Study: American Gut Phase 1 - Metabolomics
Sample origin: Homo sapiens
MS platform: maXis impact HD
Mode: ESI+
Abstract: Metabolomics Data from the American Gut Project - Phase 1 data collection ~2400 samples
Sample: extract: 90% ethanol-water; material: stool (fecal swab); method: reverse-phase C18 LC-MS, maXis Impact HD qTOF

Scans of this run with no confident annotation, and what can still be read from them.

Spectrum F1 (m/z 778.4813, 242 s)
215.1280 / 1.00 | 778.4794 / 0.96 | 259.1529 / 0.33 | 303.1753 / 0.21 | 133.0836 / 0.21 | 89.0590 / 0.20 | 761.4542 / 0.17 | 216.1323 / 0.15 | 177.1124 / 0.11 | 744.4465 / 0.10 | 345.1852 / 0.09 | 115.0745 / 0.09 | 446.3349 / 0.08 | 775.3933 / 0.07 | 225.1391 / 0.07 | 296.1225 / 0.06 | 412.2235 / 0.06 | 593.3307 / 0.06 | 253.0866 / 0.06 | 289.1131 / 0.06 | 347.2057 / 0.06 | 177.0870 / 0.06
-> Tentative composition C35H72NO17+. A better scan would help confirm this.

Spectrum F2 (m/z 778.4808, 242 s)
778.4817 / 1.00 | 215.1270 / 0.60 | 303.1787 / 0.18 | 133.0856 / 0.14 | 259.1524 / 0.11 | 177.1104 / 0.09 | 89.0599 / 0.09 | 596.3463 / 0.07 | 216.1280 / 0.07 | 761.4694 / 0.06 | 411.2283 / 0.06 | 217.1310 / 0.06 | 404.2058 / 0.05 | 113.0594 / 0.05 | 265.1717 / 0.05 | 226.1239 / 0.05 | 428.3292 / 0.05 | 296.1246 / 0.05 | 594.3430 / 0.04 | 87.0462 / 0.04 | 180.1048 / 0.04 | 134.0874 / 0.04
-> Small ions: 133.0856 C6H13O3+, 113.0594 C6H9O2+, 89.0599 C4H9O2+. Commonly read as 133.0856 (polyethylene glycol unit), though other structures fit.

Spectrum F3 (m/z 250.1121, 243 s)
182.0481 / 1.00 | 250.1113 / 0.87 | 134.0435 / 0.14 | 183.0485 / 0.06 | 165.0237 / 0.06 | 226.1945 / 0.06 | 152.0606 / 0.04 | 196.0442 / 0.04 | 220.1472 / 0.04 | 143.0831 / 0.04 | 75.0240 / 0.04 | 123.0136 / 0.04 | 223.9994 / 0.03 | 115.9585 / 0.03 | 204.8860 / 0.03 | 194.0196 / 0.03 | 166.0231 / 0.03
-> Tentative composition C11H16N5S+. May be an in-source fragment.
Peak formulas, by exact mass: 182.0481 C6H8N5S+ (C5H8 lost); 250.1113 C11H16N5S+ (precursor)

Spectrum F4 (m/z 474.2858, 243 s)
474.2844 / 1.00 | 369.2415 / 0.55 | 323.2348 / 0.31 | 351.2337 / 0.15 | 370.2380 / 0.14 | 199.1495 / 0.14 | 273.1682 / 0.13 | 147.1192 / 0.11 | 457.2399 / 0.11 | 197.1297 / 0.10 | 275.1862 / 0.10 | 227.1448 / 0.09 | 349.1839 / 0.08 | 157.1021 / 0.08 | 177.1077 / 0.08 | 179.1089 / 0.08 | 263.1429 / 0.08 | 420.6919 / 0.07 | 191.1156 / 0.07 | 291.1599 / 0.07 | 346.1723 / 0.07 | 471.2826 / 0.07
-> Tentative composition C27H40NO6+. A better scan would help confirm this.

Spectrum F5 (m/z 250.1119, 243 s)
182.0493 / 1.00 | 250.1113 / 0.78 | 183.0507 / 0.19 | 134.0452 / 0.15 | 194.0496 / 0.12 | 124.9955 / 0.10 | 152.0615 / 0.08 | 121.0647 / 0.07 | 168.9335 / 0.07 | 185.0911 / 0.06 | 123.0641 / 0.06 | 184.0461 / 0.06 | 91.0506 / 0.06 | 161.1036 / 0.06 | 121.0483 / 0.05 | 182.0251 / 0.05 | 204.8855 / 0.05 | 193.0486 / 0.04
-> Tentative composition C11H16N5S+. May be an in-source fragment.
Peak formulas, by exact mass: 134.0452 C5H4N5+ (C6H12S lost); 182.0493 C6H8N5S+ (C5H8 lost); 250.1113 C11H16N5S+ (precursor)

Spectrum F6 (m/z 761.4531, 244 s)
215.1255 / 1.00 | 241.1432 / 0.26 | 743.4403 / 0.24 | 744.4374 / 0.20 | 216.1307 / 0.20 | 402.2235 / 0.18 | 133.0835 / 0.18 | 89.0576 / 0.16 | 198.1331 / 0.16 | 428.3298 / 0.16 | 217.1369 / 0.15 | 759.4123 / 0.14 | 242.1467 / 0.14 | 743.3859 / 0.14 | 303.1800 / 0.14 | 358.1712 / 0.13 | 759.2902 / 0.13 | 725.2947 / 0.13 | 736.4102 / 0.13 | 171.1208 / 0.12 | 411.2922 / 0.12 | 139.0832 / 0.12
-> Tentative composition C35H69O17+. A better scan would help confirm this. Some main peaks are unassigned, so the spectrum may be mixed.

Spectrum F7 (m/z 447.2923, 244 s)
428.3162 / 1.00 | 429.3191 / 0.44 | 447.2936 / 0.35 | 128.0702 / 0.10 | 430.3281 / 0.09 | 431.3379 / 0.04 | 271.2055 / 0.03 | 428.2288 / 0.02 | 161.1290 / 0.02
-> Tentative composition C21H44NaO8+. This ion alone may not settle the call. Some main peaks are unassigned, so the spectrum may be mixed.

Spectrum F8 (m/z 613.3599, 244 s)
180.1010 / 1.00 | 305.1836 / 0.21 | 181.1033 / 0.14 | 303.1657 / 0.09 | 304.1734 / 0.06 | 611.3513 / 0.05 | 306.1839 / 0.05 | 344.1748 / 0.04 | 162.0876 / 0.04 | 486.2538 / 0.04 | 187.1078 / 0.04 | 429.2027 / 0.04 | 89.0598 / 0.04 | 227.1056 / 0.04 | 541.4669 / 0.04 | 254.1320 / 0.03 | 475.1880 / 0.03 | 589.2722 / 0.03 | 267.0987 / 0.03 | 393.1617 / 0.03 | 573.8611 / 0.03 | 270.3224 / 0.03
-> Tentative composition C33H49N4O7+.
Peak formulas, by exact mass: 180.1010 C10H14NO2+; 303.1657 C12H23N4O5+; 304.1734 C14H26NO6+; 305.1836 C17H25N2O3+; 306.1839 C21H24NO+
